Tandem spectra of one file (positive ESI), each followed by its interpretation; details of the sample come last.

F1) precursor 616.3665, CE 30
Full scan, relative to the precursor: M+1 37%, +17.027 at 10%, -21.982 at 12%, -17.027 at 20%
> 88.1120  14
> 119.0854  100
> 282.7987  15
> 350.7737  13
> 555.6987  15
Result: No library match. No confident formula. By mass alone: 119.0854 C9H11+, 88.1120 C5H14N+. Eluted at 4.2 min.

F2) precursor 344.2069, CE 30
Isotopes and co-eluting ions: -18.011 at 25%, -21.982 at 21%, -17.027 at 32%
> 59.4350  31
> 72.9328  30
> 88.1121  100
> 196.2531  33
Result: Ion formula probably C17H30NO6+. This ion alone may not settle the call. Eluted at 4.2 min.
Peak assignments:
- 88.1121 C5H14N+

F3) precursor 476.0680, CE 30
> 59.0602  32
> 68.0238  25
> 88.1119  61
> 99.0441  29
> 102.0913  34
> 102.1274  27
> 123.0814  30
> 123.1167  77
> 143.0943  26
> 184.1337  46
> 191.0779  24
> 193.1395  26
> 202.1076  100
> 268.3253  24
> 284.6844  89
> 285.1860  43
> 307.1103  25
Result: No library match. No confident formula. By mass alone: 123.1167 C9H15+, 102.1274 C6H16N+, 102.0913 C5H12NO+, 99.0441 C5H7O2+, 88.1119 C5H14N+, 68.0238 C2H2N3+, 59.0602 C2H7N2+. The spectrum may be mixed. Eluted at 4.2 min.

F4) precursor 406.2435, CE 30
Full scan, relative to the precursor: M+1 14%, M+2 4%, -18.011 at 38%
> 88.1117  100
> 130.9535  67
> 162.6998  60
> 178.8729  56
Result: Ion formula probably C19H36NO8+. A better scan would help confirm this. Much of the strong signal is not assigned to this ion. Eluted at 4.2 min.

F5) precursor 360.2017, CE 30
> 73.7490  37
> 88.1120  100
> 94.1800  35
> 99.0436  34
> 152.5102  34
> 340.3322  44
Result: Ion formula probably C17H30NO7+. This ion alone may not settle the call. Much of the strong signal is not assigned to this ion. The spectrum may be mixed. Eluted at 4.2 min.

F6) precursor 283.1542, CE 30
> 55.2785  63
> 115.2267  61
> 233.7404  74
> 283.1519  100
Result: The ion is C15H23O5+. May be an in-source fragment. Much of the strong signal is not assigned to this ion. The spectrum may be mixed. Eluted at 4.2 min.

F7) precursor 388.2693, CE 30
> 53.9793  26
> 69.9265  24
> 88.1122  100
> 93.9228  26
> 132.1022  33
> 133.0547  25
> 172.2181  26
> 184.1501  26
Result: Ion formula probably C20H38NO6+. The spectrum may be mixed. Eluted at 4.2 min.

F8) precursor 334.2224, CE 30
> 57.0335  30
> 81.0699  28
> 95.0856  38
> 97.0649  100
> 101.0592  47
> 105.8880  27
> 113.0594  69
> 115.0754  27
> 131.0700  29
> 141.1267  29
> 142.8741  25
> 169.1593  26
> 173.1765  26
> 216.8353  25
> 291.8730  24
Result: The ion is C16H32NO6+. A better scan would help confirm this. The spectrum may be mixed. Eluted at 4.2 min.
Peak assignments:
- 57.0335 C3H5O+
- 81.0699 C6H9+
- 95.0856 C7H11+
- 97.0649 C6H9O+
- 101.0592 C5H9O2+
- 113.0594 C6H9O2+
- 115.0754 C6H11O2+
- 131.0700 C6H11O3+
- 141.1267 C9H17O+
- 169.1593 C11H21O+

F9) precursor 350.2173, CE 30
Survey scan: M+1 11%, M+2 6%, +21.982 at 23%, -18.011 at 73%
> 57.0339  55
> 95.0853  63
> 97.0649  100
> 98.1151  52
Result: Ion formula probably C16H32NO7+. Eluted at 4.2 min.
Ranked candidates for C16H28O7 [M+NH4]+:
- 26% C=CC(C)(CCC=C(C)CO)OC1OC(CO)C(O)C(O)C1O
- 74% other
Peak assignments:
- 57.0339 C3H5O+
- 95.0853 C7H11+
- 97.0649 C6H9O+

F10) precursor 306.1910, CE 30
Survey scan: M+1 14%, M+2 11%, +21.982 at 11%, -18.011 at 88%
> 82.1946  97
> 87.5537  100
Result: Ion formula probably C14H28NO6+. A better scan would help confirm this. Much of the strong signal is not assigned to this ion. Eluted at 4.3 min.

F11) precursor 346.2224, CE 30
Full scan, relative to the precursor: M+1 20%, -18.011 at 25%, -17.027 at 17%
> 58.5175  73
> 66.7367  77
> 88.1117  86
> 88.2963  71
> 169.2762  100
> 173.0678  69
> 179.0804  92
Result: Ion formula probably C17H32NO6+. A better scan would help confirm this. Much of the strong signal is not assigned to this ion. Eluted at 4.2 min.

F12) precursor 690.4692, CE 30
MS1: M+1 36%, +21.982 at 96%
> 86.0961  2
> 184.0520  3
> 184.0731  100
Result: A weak lead: PC 28:2;O, C36H68NO9P, [M+H]+. Eluted at 4.2 min.
Peak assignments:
- 184.0731 C5H15NO4P+

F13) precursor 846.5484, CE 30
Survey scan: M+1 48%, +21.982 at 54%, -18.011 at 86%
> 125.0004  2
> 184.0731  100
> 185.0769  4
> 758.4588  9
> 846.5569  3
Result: Ion formula probably C44H81NO12P+. Eluted at 4.2 min.
Peak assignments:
- 184.0731 C5H15NO4P+
- 758.4588 C39H69NO11P+ (C5H12O lost)
- 846.5569 precursor

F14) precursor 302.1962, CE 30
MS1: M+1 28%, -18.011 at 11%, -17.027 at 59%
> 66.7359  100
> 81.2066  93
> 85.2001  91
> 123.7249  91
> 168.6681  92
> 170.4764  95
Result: Ion formula probably C15H28NO5+. A better scan would help confirm this. Much of the strong signal is not assigned to this ion. Eluted at 4.2 min.

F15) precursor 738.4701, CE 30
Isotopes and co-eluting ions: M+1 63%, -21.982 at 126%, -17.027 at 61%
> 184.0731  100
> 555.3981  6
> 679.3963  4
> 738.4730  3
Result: A weak lead: LPS 34:6, C40H68NO9P, [M+H]+. Eluted at 4.2 min.
Peak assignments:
- 184.0731 C5H15NO4P+
- 738.4730 precursor

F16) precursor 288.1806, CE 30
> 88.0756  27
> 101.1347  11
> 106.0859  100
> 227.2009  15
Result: Ion formula probably C14H26NO5+. A better scan would help confirm this. The spectrum may be mixed. Eluted at 4.2 min.
Peak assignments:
- 88.0756 C4H10NO+
- 106.0859 C4H12NO2+

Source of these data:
Source: Caenorhabditis elegans
Instrument: Thermo Orbitrap ID-X Tribrid
Study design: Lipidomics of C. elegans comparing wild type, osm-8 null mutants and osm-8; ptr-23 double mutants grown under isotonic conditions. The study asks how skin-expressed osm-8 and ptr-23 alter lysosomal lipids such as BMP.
Sample: genotype: osm-8(dr170) mutant; medium: NGM plates with OP50, 51 mM NaCl; method: positive mode lipidomics, C18; time: day 1 adult; material: whole worms (day 1 adults)
Project: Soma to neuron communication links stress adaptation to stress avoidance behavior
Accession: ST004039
